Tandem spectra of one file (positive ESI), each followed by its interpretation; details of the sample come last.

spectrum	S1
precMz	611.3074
133.065 | 2 C9H9O+
189.115 | 2 C9H17O4+
197.080 | 3
211.095 | 7 C9H16NaO4+
213.111 | 2 C9H18NaO4+
223.078 | 2 C15H11O2+
227.127 | 3
279.139 | 2
293.118 | 2
311.130 | 2
401.218 | 3
414.185 | 2
423.201 | 16
424.203 | 5
437.216 | 9
438.223 | 2
557.273 | 4
575.283 | 5
591.275 | 3
608.334 | 2
609.329 | 5
611.308 | 100 precursor
//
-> Ion formula probably C29H48NaO12+. tR 339 s.

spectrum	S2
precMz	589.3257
97.103 | 10 C7H13+
125.097 | 37 C8H13O+
153.094 | 14
157.087 | 15 C8H13O3+
171.104 | 22 C9H15O3+
175.098 | 14 C8H15O4+
189.114 | 40 C9H17O4+
213.114 | 46 C11H17O4+
227.129 | 100 C12H19O4+
228.132 | 12
245.140 | 15 C12H21O5+
365.198 | 11 C20H29O6+
383.210 | 41 C20H31O7+
384.212 | 9
397.225 | 28 C21H33O7+ (C8H16O5 lost)
401.221 | 55 C20H33O8+ (C9H16O4 lost)
402.221 | 11
415.236 | 30 C21H35O8+ (C8H14O4 lost)
416.236 | 9
535.293 | 9 C29H43O9+ (3 H2O lost)
553.304 | 18 C29H45O10+ (2 H2O lost)
571.315 | 20 C29H47O11+ (H2O lost)
//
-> Ion formula probably C29H49O12+. tR 337 s.

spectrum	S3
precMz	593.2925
107.050 | 12 C7H7O+
133.066 | 12 C9H9O+
211.077 | 29 C14H11O2+
223.076 | 32 C15H11O2+
224.084 | 15
225.091 | 17 C15H13O2+
237.093 | 14 C16H13O2+
239.072 | 35 C15H11O3+
241.087 | 22 C15H13O3+
249.094 | 12 C17H13O2+
265.087 | 23 C17H13O3+
265.122 | 15 C18H17O2+
267.104 | 17 C17H15O3+
279.139 | 25 C19H19O2+
293.119 | 25 C19H17O3+
311.129 | 43 C19H19O4+
398.191 | 22
400.167 | 12
557.273 | 12 C38H37O4+ (2 H2O lost)
575.282 | 100 C38H39O5+ (H2O lost)
576.284 | 38
591.409 | 23
//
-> Ion formula probably C38H41O6+. A better scan would help confirm this. tR 357 s.

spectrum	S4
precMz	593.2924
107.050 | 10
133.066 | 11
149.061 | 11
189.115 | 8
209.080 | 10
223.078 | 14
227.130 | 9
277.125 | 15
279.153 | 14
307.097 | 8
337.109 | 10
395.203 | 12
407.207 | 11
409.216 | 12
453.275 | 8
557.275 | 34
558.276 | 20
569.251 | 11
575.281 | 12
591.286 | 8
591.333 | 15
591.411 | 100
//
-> Losses from the precursor: H2O to 575.281, 2 H2O to 557.275. tR 335 s.

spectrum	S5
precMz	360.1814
105.034 | 33 C7H5O+
149.061 | 100 C9H9O2+
150.063 | 11
//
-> Ion formula probably C20H26NO5+. tR 364 s.

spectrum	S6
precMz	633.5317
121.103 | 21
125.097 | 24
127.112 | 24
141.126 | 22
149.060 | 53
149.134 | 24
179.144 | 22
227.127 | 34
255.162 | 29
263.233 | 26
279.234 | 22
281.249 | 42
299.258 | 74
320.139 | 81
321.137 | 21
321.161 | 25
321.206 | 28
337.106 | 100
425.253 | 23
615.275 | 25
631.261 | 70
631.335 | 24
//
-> Ion formula probably C36H73O8+. A better scan would help confirm this. tR 376 s.

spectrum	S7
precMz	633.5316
125.096 | 7 C8H13O+
149.061 | 100 C9H9O2+
150.065 | 8
151.112 | 7 C10H15O+
165.131 | 9
179.144 | 10 C12H19O+
189.162 | 7
227.128 | 16 C12H19O4+
228.132 | 7
245.226 | 11 C18H29+
263.236 | 10 C18H31O+
279.235 | 13 C18H31O2+
281.248 | 34 C18H33O2+
282.251 | 10
299.258 | 33 C18H35O3+
319.190 | 8
321.203 | 8
337.105 | 65
338.111 | 14
631.270 | 13
631.344 | 8
631.396 | 7
//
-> Ion formula probably C36H73O8+. A better scan would help confirm this. tR 368 s.

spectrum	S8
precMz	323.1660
105.071 | 14 C8H9+
107.050 | 20 C7H7O+
133.066 | 47 C9H9O+ (C12H14O2 lost)
145.065 | 8 C10H9O+ (C11H14O2 lost)
146.073 | 10
147.081 | 9 C10H11O+ (C11H12O2 lost)
151.077 | 50 C9H11O2+ (C12H12O lost)
157.066 | 10 C11H9O+ (C10H14O2 lost)
159.082 | 9 C11H11O+ (C10H12O2 lost)
161.061 | 77 C10H9O2+ (C11H14O lost)
162.065 | 9
175.076 | 17 C11H11O2+ (C10H12O lost)
176.084 | 100
177.091 | 27 C11H13O2+ (C10H10O lost)
185.097 | 10 C13H13O+ (C8H10O2 lost)
188.084 | 8
189.092 | 15 C12H13O2+ (C9H10O lost)
201.092 | 9 C13H13O2+ (C8H10O lost)
202.100 | 9
243.103 | 10 C15H15O3+ (C6H8 lost)
281.118 | 8 C18H17O3+ (C3H6 lost)
323.167 | 10 precursor
//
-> Composition C21H23O3+; not identified further. A better scan would help confirm this. tR 354 s.

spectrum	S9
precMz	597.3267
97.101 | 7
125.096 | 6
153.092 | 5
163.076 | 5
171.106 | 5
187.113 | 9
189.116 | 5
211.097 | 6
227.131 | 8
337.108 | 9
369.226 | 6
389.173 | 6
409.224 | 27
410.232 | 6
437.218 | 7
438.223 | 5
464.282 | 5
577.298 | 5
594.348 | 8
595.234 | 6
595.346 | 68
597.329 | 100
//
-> Composition C29H50NaO11+; not identified further. A better scan would help confirm this. tR 346 s.

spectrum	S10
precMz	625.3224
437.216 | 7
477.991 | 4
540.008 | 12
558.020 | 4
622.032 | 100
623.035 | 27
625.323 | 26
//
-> Ion formula probably C30H50NaO12+. A better scan would help confirm this. Some main peaks are unassigned, so the spectrum may be mixed. tR 349 s.

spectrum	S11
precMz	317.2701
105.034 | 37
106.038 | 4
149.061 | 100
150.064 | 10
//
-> C18H37O4+; most likely C18H36O4 as [M+H]+. No structure assigned. tR 375 s.

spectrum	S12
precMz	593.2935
107.050 | 11 C7H7O+
133.066 | 17 C9H9O+
147.081 | 10 C10H11O+
211.079 | 11 C14H11O2+
223.076 | 44
224.084 | 13
225.091 | 18
227.132 | 8
237.093 | 7 C16H13O2+
239.071 | 8
330.121 | 7
388.168 | 10
397.184 | 13
398.190 | 33
399.162 | 22 C17H28NaO9+ (C12H18O2 lost)
400.167 | 21
401.176 | 11
557.268 | 11
575.284 | 94 C29H44NaO10+ (H2O lost)
576.282 | 44
577.289 | 10
591.411 | 100
//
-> Composition C29H46NaO11+; not identified further. Another ion of the same compound would help confirm this. tR 341 s.

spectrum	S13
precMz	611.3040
107.052 | 19
133.065 | 16 C9H9O+
253.088 | 24 C16H13O3+
262.136 | 13
277.126 | 38
278.131 | 15
279.142 | 26 C19H19O2+
293.119 | 16
295.135 | 52
297.151 | 30
385.179 | 13
489.205 | 13
555.256 | 21
557.269 | 15
573.268 | 100
574.266 | 33
575.284 | 43
576.286 | 23
591.278 | 20
593.296 | 18 C29H46NaO11+ (H2O lost)
609.326 | 30
611.304 | 13 precursor
//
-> Ion formula probably C29H48NaO12+. A better scan would help confirm this. tR 348 s.

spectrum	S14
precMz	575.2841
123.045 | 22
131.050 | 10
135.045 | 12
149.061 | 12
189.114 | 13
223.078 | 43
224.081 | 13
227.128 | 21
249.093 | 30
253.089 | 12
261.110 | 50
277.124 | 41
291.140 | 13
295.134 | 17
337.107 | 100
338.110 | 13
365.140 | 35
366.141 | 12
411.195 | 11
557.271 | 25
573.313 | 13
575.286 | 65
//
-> Not annotated. tR 333 s.

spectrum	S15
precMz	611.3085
125.098 | 1 C8H13O+
171.102 | 1
189.112 | 1 C9H17O4+
197.079 | 3 C8H14NaO4+
211.095 | 5 C9H16NaO4+
213.117 | 1
223.078 | 1 C15H11O2+
227.131 | 3 C12H19O4+
228.132 | 1
337.110 | 1 C11H22NaO10+
401.220 | 1
415.231 | 1
423.202 | 19
424.204 | 5
425.202 | 1
437.218 | 11
438.222 | 2
575.286 | 1
591.276 | 1
609.282 | 1
609.330 | 2
611.308 | 100 precursor
//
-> Ion formula probably C29H48NaO12+. tR 338 s.

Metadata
Sample origin: Homo sapiens
Mass spectrometer: maXis
Preparation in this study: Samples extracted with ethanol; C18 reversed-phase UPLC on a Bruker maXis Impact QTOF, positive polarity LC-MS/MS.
Sample metadata: method: C18 RP-UPLC maXis Impact positive mode; material: feces; clinical group: healthy late preterm infant
